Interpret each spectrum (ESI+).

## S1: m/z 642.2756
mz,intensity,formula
121.0642,73,C8H9O+
144.1794,41,
149.0593,391,C9H9O2+
153.0905,176,C9H13O2+
177.0542,472,C10H9O3+
181.0855,403,C10H13O3+
209.0806,999,C11H13O4+
224.1129,85,C8H18NO6+
289.3421,43,
556.2764,42,
Annotation?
Ion C30H44NO14+, likely [M+NH4]+ of C30H40O14; structure open. Confidence 0.90. It comes off at 7.0 min.

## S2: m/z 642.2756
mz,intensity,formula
92.0402,30,
93.0334,58,C6H5O+
121.0645,73,C8H9O+
130.8262,30,
134.9008,30,
149.0593,365,C9H9O2+
153.0906,126,C9H13O2+
177.0544,429,C10H9O3+
181.0858,427,C10H13O3+
191.0705,50,C11H11O3+
209.0806,999,C11H13O4+
224.1127,67,C8H18NO6+
369.1324,32,
Identity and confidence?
Ion C30H44NO14+, likely [M+NH4]+ of C30H40O14; structure open. Confidence 0.90. It comes off at 7.1 min.

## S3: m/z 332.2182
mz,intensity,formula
86.0960,88,C5H12N+
101.0707,153,C4H9N2O+
128.1063,168,C7H14NO+
173.1281,999,C8H17N2O2+
257.0204,51,
What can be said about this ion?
Ion C15H30N3O5+, likely [M+H]+ of C15H29N3O5; structure open. Confidence 0.73. It comes off at 7.1 min.
Ranked candidates for C15H29N3O5 [M+H]+: Ser-Leu-Leu, CC(C)CC(NC(=O)C(CC(C)C)NC(=O)C(N)CO)C(=O)O (30%) | Ser-Ile-Ile, CCC(C)C(NC(=O)C(NC(=O)C(N)CO)C(C)CC)C(=O)O (13%) | Ser-Ile-Leu, CCC(C)C(NC(=O)C(N)CO)C(=O)NC(CC(C)C)C(=O)O (10%) | Thr-Val-Leu, CC(C)CC(NC(=O)C(NC(=O)C(N)C(C)O)C(C)C)C(=O)O (9%) | Ser-Leu-Ile, CCC(C)C(NC(=O)C(CC(C)C)NC(=O)C(N)CO)C(=O)O (3%) | none of these (35%)

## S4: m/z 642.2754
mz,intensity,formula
121.0643,115,C8H9O+
136.0761,50,
136.0880,44,
149.0592,431,C9H9O2+
153.0907,127,C9H13O2+
177.0543,498,C10H9O3+
181.0857,504,C10H13O3+
209.0805,999,C11H13O4+
224.1129,95,C8H18NO6+
505.7115,45,
What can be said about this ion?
Ion C30H44NO14+, likely [M+NH4]+ of C30H40O14; structure open. Confidence 0.90. It comes off at 7.1 min.

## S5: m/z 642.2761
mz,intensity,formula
93.0329,69,C6H5O+
121.0645,86,C8H9O+
125.0597,49,C7H9O2+
149.0592,377,C9H9O2+
153.0908,149,C9H13O2+
177.0544,481,C10H9O3+
181.0855,517,C10H13O3+
209.0805,999,C11H13O4+
224.1130,141,C8H18NO6+
299.8549,48,
553.2467,57,C24H41O14+ (C6H3N lost)
Best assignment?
Ion C30H44NO14+, likely [M+NH4]+ of C30H40O14; structure open. Confidence 0.90. It comes off at 7.2 min.

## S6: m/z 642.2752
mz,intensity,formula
93.0333,85,C6H5O+
94.0430,36,
121.0646,91,C8H9O+
125.0589,47,C7H9O2+
149.0593,421,C9H9O2+
151.1479,39,
153.0905,209,C9H13O2+
157.8754,41,
177.0542,479,C10H9O3+
181.0855,501,C10H13O3+
200.7816,41,
209.0804,999,C11H13O4+
224.1122,128,C8H18NO6+
247.2114,50,
383.2740,55,
441.6894,45,
What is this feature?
Ion C30H44NO14+, likely [M+NH4]+ of C30H40O14; structure open. Confidence 0.90. It comes off at 7.2 min.

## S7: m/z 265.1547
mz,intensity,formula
103.0541,30,
120.0803,999,C8H10N+
131.0490,32,
166.0861,140,C9H12NO2+ (C5H9NO lost)
Best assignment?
Ion C14H21N2O3+, likely [M+H]+ of C14H20N2O3; structure open. Class: Carboxylic acids and derivatives. Confidence 0.89. It comes off at 7.2 min.
Ranked candidates for C14H20N2O3 [M+H]+: 2-(tert-butylcarbamoylamino)-3-phenylpropanoic acid, CC(C)(C)NC(=O)NC(Cc1ccccc1)C(=O)O (6%) | 2-(butylcarbamoylamino)-3-phenylpropanoic acid, CCCCNC(=O)NC(Cc1ccccc1)C(=O)O (4%) | 2-(butan-2-ylcarbamoylamino)-3-phenylpropanoic acid, CCC(C)NC(=O)NC(Cc1ccccc1)C(=O)O (4%) | CC(C)(C)OC(=O)NC(Cc1ccccc1)C(N)=O (4%) | Valylphenylalanine, CC(C)C(N)C(=O)NC(Cc1ccccc1)C(=O)O (3%) | none of these (79%)

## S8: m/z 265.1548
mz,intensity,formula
120.0802,999,C8H10N+
131.0493,42,C9H7O+
149.0581,38,
166.0857,168,C9H12NO2+ (C5H9NO lost)
Best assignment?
Ion C14H21N2O3+, likely [M+H]+ of C14H20N2O3; structure open. Class: Carboxylic acids and derivatives. Confidence 0.90. It comes off at 7.3 min.
Ranked candidates for C14H20N2O3 [M+H]+: 2-(5-aminopentanoylamino)-3-phenylpropanoic acid, NCCCCC(=O)NC(Cc1ccccc1)C(=O)O (29%) | none of these (71%)

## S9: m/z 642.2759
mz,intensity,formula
93.0332,51,C6H5O+
121.0643,87,C8H9O+
125.0596,47,C7H9O2+
149.0591,472,C9H9O2+
153.0904,212,C9H13O2+
177.0541,556,C10H9O3+
181.0856,486,C10H13O3+
191.0704,65,C11H11O3+
209.0804,999,C11H13O4+
224.1117,114,C8H18NO6+
309.8650,37,
352.4013,37,
Annotation?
Ion C30H44NO14+, likely [M+NH4]+ of C30H40O14; structure open. Confidence 0.90. It comes off at 7.3 min.

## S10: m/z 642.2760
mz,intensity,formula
93.0330,89,C6H5O+
121.0643,72,C8H9O+
125.0594,65,C7H9O2+
139.0748,34,
149.0592,419,C9H9O2+
153.0905,129,C9H13O2+
177.0541,524,C10H9O3+
181.0856,423,C10H13O3+
191.0704,66,C11H11O3+
196.8230,45,
209.0580,46,
209.0804,999,C11H13O4+
214.1083,38,
224.1130,94,C8H18NO6+
274.7780,36,
487.2823,36,
What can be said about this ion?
Ion C30H44NO14+, likely [M+NH4]+ of C30H40O14; structure open. Confidence 0.90. It comes off at 7.4 min.

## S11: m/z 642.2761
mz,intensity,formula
91.8780,40,
93.0330,80,C6H5O+
121.0640,95,C8H9O+
149.0593,410,C9H9O2+
153.0906,165,C9H13O2+
167.0686,37,
177.0544,408,C10H9O3+
181.0858,441,C10H13O3+
185.2182,42,
209.0805,999,C11H13O4+
224.1127,157,C8H18NO6+
269.7243,37,
431.3710,38,
464.5246,39,
510.0984,40,
547.3449,41,
636.9111,47,
What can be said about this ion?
Ion C30H44NO14+, likely [M+NH4]+ of C30H40O14; structure open. Confidence 0.89. It comes off at 7.4 min.

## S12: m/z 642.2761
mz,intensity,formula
121.0644,96,C8H9O+
149.0592,414,C9H9O2+
153.0908,188,C9H13O2+
177.0543,530,C10H9O3+
181.0856,502,C10H13O3+
209.0803,999,C11H13O4+
212.1707,43,
224.1133,88,
Identity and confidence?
Ion C30H44NO14+, likely [M+NH4]+ of C30H40O14; structure open. Confidence 0.90. It comes off at 7.5 min.

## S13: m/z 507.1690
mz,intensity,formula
82.8658,35,
163.0340,45,
213.0730,999,C8H14NaO5+
317.0844,612,
507.1672,65,C19H32NaO14+ precursor
Which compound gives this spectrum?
Ion C19H32NaO14+, likely [M+Na]+ of C19H32O14; structure open. Confidence 0.89. It comes off at 7.5 min.

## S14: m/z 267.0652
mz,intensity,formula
121.0286,9,
147.0804,13,
153.0700,10,
155.0854,16,
157.0648,74,
165.0699,38,C13H9+
169.0644,15,C12H9O+ (C4H2O3 lost)
171.0436,15,C11H7O2+ (C5H4O2 lost)
173.0964,10,
182.0724,11,
183.0803,25,C13H11O+ (C3O3 lost)
185.0594,32,C12H9O2+ (C4H2O2 lost)
197.0596,9,
211.0756,32,C14H11O2+ (C2O2 lost)
213.0547,105,C13H9O3+ (C3H2O lost)
239.0418,13,
239.0704,317,C15H11O3+ (CO lost)
267.0655,999,C16H11O4+ precursor
What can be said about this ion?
Ion C16H11O4+, likely [M+H]+ of C16H10O4; structure open. Confidence 0.72. It comes off at 7.5 min.

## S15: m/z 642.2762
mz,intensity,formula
93.0331,69,C6H5O+
121.0641,122,C8H9O+
125.0593,97,C7H9O2+
138.9360,50,
149.0593,366,C9H9O2+
153.0904,205,C9H13O2+
173.9577,44,
177.0543,533,C10H9O3+
181.0856,446,C10H13O3+
209.0806,999,C11H13O4+
224.1119,103,C8H18NO6+
Best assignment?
Ion C30H44NO14+, likely [M+NH4]+ of C30H40O14; structure open. Confidence 0.90. It comes off at 7.5 min.

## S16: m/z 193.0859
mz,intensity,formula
85.9761,55,
106.9073,56,
107.0487,230,C7H7O+ (C4H6O2 lost)
134.0670,63,
135.0436,999,C8H7O2+ (C3H6O lost)
Best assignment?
Ion C11H13O3+, likely [M+H]+ of C11H12O3; structure open. Confidence 0.90. It comes off at 7.6 min.
Ranked candidates for C11H12O3 [M+H]+: Piperonyl acetone, CC(=O)CCc1ccc2c(c1)OCO2 (36%) | Helional, CC(C=O)Cc1ccc2c(c1)OCO2 (7%) | none of these (57%)

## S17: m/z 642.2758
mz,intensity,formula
93.0333,50,C6H5O+
102.9813,48,
121.0643,113,C8H9O+
124.8385,44,
149.0595,462,C9H9O2+
153.0910,137,C9H13O2+
158.1591,42,
177.0542,492,C10H9O3+
181.0856,550,C10H13O3+
209.0804,999,C11H13O4+
224.1130,128,C8H18NO6+
Identity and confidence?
Ion C30H44NO14+, likely [M+NH4]+ of C30H40O14; structure open. Confidence 0.90. It comes off at 7.6 min.

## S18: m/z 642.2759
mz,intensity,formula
121.0643,52,C8H9O+
125.0597,26,
127.0393,31,
145.0489,23,
149.0594,456,C9H9O2+
153.0908,94,C9H13O2+
167.0704,28,
177.0544,308,C10H9O3+
181.0857,779,C10H13O3+
182.0928,25,
191.0712,59,
193.0857,49,C11H13O3+
206.1041,29,
209.0806,999,C11H13O4+
210.0892,34,
224.1126,71,C8H18NO6+
542.4683,25,
543.4457,26,
Best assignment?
Ion C30H44NO14+, likely [M+NH4]+ of C30H40O14; structure open. Confidence 0.89. It comes off at 7.6 min.

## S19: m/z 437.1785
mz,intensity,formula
86.0744,40,
92.9685,44,
139.0384,81,C7H7O3+
173.1322,301,C13H17+
191.1420,135,C13H19O+
203.0521,999,C6H12NaO6+
393.1874,81,C19H30NaO7+ (CO2 lost)
Annotation?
Ion C20H30NaO9+, likely [M+Na]+ of C20H30O9; structure open. Confidence 0.85. It comes off at 7.7 min.

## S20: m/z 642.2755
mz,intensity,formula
85.0283,54,C4H5O2+
121.0285,22,
121.0646,85,C8H9O+
125.0596,22,
127.0385,23,
145.0487,32,
149.0595,493,C9H9O2+
153.0910,54,C9H13O2+
167.0698,34,
177.0545,267,C10H9O3+
181.0858,909,C10H13O3+
191.0700,55,C11H11O3+
193.0855,87,C11H13O3+
209.0580,39,
209.0806,999,C11H13O4+
209.1042,25,
210.0884,51,
224.1121,21,
Best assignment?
Ion C30H44NO14+, likely [M+NH4]+ of C30H40O14; structure open. Confidence 0.89. It comes off at 7.7 min.

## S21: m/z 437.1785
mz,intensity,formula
173.1323,292,C13H17+
191.1429,111,C13H19O+
203.0524,999,C6H12NaO6+
393.1891,77,
437.1798,33,C20H30NaO9+ precursor
Which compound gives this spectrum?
Ion C20H30NaO9+, likely [M+Na]+ of C20H30O9; structure open. Confidence 0.85. It comes off at 7.7 min.

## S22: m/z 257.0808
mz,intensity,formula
163.9464,56,
171.8727,63,
229.0857,75,C14H13O3+ (CO lost)
239.0701,999,C15H11O3+ (H2O lost)
257.0806,260,C15H13O4+ precursor
What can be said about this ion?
Ion C15H13O4+, likely [M+H]+ of C15H12O4; structure open. Confidence 0.85. It comes off at 7.7 min.

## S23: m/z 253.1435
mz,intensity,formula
105.0694,109,C8H9+
117.0695,83,C9H9+
119.0853,94,C9H11+
129.0695,68,C10H9+
131.0853,113,C10H11+
133.1005,49,C10H13+
143.0852,87,C11H11+
145.1010,530,C11H13+
147.1169,60,C11H15+
156.0929,65,
157.1009,101,C12H13+ (C2H8O4 lost)
159.1167,103,C12H15+ (C2H6O4 lost)
163.1116,999,C11H15O+ (C3H6O3 lost)
171.1167,177,C13H15+ (CH6O4 lost)
173.1323,126,C13H17+ (CH4O4 lost)
187.1116,185,C13H15O+ (CH6O3 lost)
189.1275,61,C13H17O+ (CH2O2 + H2O lost)
205.1222,102,C13H17O2+ (CH4O2 lost)
Best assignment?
Ion C14H21O4+, likely [M+H]+ of C14H20O4; structure open. Confidence 0.77. It comes off at 7.7 min.

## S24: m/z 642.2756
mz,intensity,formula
93.0330,50,C6H5O+
121.0642,82,C8H9O+
125.0592,50,C7H9O2+
149.0593,405,C9H9O2+
153.0907,152,C9H13O2+
177.0542,457,C10H9O3+
181.0857,417,C10H13O3+
209.0805,999,C11H13O4+
224.1125,72,C8H18NO6+
Annotation?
Ion C30H44NO14+, likely [M+NH4]+ of C30H40O14; structure open. Confidence 0.90. It comes off at 7.8 min.

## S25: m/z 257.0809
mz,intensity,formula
120.0856,46,
157.0646,87,C11H9O+
203.2322,58,
213.0553,115,
239.0699,999,C15H11O3+ (H2O lost)
241.2501,52,
245.2930,61,
253.2155,55,
257.0800,190,C15H13O4+ precursor
Identity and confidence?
Ion C15H13O4+, likely [M+H]+ of C15H12O4; structure open. This scan alone may not settle the call. Confidence 0.79. It comes off at 7.8 min.

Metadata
Organism or sample type: Sorghum bicolor
Mass spectrometer: Orbitrap Fusion
Material: root
Method: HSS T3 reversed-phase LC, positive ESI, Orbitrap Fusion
Strain: accession PI56
Title: Sorghum Root Metabolomics
Keywords: Sorghum, root, plant
